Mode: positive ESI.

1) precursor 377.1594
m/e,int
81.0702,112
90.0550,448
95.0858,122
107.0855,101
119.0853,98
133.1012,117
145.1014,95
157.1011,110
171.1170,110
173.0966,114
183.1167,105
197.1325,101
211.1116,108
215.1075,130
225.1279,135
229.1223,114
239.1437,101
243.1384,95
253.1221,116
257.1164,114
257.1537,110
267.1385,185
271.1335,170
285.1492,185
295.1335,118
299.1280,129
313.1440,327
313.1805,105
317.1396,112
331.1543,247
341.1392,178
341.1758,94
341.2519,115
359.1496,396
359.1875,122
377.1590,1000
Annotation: Mass differences fit H2O to 359.1496, 2 H2O to 341.1392, CH2O2 to 331.1543, CH2O2 + H2O to 313.1440. Assigned ions: 359.1496 C20H23O6+, 341.1392 C20H21O5+, 331.1543 C19H23O5+, 313.1440 C19H21O4+, 285.1492 C18H21O3+, 267.1385 C18H19O2+. Ion formula probably C20H25O7+. Confidence 0.79. Retention 6.5 min.

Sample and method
MS platform: Q Exactive
This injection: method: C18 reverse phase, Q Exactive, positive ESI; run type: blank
Dataset: Lab ETNP 2017 and 2018
